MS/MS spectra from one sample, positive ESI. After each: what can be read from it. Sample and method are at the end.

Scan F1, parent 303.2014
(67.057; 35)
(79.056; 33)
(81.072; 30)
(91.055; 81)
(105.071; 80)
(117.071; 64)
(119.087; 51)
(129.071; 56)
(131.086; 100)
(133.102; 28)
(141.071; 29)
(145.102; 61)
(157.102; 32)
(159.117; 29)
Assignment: Formula candidates: C13H27N4O4+ 0.24. Low-mass fragments fit 91.055 C7H7+. Commonly read as 91.055 (benzyl or tropylium), though other structures fit. Eluted at 7.5 min.

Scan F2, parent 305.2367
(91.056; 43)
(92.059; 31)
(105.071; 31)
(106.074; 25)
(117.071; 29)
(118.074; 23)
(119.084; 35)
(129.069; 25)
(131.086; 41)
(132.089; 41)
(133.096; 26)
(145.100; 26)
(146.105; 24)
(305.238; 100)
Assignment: Low-mass fragments fit 105.071 C8H9+, 91.056 C7H7+. Commonly read as 91.056 (benzyl or tropylium), though other structures fit. Eluted at 7.5 min.

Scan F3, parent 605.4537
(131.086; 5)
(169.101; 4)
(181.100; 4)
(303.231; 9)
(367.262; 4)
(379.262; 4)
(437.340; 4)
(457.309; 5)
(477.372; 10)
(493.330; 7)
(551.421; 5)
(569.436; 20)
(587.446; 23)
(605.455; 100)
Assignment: Formula candidates: C33H66O7P+ 0.73; C35H61N2O6+ 0.27. If right, neutral C33H65O7P, [M+H]+. Mass differences fit H2O to 587.446, 2 H2O to 569.436. Low-mass fragments fit 131.086 C10H11+. Eluted at 7.5 min.

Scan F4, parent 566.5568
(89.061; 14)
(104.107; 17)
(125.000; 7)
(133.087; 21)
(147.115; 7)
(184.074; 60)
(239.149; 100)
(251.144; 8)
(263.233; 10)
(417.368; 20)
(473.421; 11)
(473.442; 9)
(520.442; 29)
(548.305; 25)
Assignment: Low-mass fragments fit 104.107 C5H14NO+, 89.061 C4H9O2+. Commonly read as 104.107 (choline), though other structures fit. Eluted at 7.5 min.

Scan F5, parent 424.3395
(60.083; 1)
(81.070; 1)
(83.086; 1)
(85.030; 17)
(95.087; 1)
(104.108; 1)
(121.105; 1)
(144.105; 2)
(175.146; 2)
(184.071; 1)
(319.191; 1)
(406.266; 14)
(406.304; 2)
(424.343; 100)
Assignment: The ion is C25H46NO4+. Eluted at 7.5 min.

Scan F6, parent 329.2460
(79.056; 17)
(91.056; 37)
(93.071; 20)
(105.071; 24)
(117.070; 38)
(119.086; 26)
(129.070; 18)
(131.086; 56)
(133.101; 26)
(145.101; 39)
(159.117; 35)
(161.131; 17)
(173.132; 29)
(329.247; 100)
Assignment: Probably FA 22:5;O, C22H34O3, as [M+H-H2O]+. Estimated probability 0.83. Eluted at 7.6 min.

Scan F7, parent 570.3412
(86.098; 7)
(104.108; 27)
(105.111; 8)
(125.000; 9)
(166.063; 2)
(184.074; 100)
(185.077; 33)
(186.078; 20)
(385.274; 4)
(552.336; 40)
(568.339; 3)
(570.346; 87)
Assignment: Tentatively the lipid LPC 22:6 (C30H50NO7P, [M+H]+). What was isolated is the M+2 isotope of that ion. Estimated probability 0.64. Eluted at 7.6 min.

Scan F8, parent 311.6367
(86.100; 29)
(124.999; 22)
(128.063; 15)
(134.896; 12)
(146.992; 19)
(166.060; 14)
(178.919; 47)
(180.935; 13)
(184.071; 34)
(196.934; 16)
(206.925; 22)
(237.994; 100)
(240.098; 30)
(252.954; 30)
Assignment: Unknown. Eluted at 7.6 min.

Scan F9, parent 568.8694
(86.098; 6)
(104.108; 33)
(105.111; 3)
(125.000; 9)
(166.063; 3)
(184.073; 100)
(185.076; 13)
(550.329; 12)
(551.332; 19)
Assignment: Low-mass fragments fit 104.108 C5H14NO+, 86.098 C5H12N+. Commonly read as 104.108 (choline), though other structures fit. Eluted at 7.6 min.

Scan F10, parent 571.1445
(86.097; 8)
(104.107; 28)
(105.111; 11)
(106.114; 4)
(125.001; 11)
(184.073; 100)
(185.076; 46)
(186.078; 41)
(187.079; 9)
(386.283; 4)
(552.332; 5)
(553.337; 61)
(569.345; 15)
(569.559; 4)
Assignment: Low-mass fragments fit 104.107 C5H14NO+, 86.097 C5H12N+. Commonly read as 104.107 (choline), though other structures fit. Eluted at 7.6 min.

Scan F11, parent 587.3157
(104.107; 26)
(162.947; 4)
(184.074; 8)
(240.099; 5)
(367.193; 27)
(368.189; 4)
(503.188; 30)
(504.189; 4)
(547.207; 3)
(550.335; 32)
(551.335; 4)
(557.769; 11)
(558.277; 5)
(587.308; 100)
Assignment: Low-mass fragments fit 104.107 C5H14NO+. Commonly read as 104.107 (choline), though other structures fit. Eluted at 7.6 min.

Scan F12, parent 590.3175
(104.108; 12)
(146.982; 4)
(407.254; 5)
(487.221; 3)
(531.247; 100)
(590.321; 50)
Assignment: Tentatively the lipid LPC 22:6 (C30H50NO7P, [M+Na]+). Estimated probability 0.63. Eluted at 7.6 min.

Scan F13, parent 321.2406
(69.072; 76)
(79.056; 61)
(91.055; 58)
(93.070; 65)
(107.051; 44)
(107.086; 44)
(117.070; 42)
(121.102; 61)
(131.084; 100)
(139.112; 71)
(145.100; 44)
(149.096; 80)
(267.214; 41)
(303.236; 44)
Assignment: Likely formula C20H32O3 ([M+H]+, ion C20H33O3+). Estimated probability 0.82. Eluted at 7.6 min.

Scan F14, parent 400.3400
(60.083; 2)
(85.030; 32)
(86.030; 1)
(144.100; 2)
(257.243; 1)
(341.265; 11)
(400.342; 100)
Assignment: The ion is C23H46NO4+. Likely class: Fatty Acyls. A better scan would help confirm this. Estimated probability 0.96. Eluted at 7.7 min.

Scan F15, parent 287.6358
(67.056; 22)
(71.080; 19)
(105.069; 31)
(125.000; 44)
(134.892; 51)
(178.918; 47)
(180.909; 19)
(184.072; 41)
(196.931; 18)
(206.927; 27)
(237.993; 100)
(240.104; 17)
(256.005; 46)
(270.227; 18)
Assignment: Low-mass fragments fit 67.056 C5H7+. Eluted at 7.7 min.

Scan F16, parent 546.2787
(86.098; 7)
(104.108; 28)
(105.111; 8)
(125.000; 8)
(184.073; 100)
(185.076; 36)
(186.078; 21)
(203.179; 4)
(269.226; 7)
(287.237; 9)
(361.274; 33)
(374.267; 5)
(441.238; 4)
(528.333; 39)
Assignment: Tentatively the lipid LPS 20:4 (C26H44NO9P, [M+H]+). Estimated probability 0.64. Eluted at 7.7 min.

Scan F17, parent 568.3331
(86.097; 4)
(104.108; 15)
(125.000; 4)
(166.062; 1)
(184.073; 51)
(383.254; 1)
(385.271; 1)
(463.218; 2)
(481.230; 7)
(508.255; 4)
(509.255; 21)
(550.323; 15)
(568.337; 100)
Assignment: Low-mass fragments fit 104.108 C5H14NO+, 86.097 C5H12N+. Commonly read as 104.108 (choline), though other structures fit. Eluted at 7.7 min.

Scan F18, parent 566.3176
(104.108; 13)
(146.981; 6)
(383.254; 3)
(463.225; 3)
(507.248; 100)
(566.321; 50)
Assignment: Probably LPC 20:4, C28H50NO7P, as [M+Na]+. Estimated probability 0.82. Eluted at 7.7 min.

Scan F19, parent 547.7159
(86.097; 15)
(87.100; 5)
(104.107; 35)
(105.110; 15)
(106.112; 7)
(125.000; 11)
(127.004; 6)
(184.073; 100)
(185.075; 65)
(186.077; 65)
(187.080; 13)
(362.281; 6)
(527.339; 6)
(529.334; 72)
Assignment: Low-mass fragments fit 104.107 C5H14NO+, 86.097 C5H12N+. Commonly read as 104.107 (choline), though other structures fit. Eluted at 7.7 min.

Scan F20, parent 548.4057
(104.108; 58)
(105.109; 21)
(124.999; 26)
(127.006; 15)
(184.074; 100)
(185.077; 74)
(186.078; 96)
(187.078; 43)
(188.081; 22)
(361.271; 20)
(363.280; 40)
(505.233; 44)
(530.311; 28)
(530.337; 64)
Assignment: Ion formula probably C29H59NO6P+. Eluted at 7.7 min.

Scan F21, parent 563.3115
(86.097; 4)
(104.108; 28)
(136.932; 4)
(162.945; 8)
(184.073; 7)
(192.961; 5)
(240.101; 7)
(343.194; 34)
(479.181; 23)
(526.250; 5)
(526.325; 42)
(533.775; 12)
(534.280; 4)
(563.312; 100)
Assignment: Low-mass fragments fit 104.108 C5H14NO+, 86.097 C5H12N+. Commonly read as 104.108 (choline), though other structures fit. Eluted at 7.7 min.

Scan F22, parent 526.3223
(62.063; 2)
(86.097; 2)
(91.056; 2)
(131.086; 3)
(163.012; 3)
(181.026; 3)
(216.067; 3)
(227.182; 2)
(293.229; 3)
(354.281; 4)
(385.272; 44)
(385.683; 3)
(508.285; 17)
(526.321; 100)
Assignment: Low-mass fragments fit 131.086 C10H11+, 86.097 C5H12N+. Eluted at 7.7 min.

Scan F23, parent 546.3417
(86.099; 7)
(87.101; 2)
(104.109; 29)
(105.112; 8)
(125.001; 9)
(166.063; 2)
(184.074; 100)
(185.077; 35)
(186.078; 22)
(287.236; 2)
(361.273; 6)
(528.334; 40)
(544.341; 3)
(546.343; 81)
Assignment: Mass differences fit H2O to 528.334. Low-mass fragments fit 104.109 C5H14NO+. Commonly read as 104.109 (choline), though other structures fit. Eluted at 7.7 min.

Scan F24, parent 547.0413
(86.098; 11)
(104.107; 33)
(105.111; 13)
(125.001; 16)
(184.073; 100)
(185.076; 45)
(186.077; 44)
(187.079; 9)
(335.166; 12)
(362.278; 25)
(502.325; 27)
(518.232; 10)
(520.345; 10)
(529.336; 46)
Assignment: Low-mass fragments fit 104.107 C5H14NO+, 86.098 C5H12N+. Commonly read as 104.107 (choline), though other structures fit. Eluted at 7.8 min.

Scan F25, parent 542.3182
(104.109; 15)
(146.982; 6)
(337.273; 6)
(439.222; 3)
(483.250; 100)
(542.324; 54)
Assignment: Likely formula C26H50NO7P ([M+Na]+, ion C26H50NNaO7P+). Likely class: Glycerophospholipids. Estimated probability 0.99. Eluted at 7.8 min.

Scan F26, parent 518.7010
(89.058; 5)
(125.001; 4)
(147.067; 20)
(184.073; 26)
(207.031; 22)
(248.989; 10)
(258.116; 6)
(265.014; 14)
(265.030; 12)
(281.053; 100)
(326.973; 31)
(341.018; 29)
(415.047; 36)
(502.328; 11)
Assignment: Reads as siloxane background ion. Estimated probability 0.95. Eluted at 7.8 min.

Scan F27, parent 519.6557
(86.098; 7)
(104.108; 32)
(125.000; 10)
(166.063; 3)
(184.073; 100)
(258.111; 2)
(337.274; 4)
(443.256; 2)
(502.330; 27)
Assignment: Low-mass fragments fit 104.108 C5H14NO+, 86.098 C5H12N+. Commonly read as 104.108 (choline), though other structures fit. Eluted at 7.8 min.

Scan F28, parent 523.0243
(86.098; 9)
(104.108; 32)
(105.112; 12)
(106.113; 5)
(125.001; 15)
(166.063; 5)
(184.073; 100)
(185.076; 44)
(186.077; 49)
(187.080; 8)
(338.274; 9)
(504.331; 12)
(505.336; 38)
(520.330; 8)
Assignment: Low-mass fragments fit 104.108 C5H14NO+, 86.098 C5H12N+. Commonly read as 104.108 (choline), though other structures fit. Eluted at 7.8 min.

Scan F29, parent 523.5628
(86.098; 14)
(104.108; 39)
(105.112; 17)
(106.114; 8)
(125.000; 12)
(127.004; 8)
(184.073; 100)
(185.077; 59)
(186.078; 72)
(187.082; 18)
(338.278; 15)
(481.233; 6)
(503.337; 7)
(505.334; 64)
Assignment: Low-mass fragments fit 127.004 C5H3O4+, 104.108 C5H14NO+, 86.098 C5H12N+. Commonly read as 104.108 (choline), though other structures fit. Eluted at 7.8 min.

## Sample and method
Organism or sample type: Homo sapiens
MS platform: Q-Tof Premier
Study design: Serum metabolomics of human samples analysed by LC-MS on a Q-Tof Premier.
Material: serum
Method: Q-Tof Premier
Project: serum metabolomics
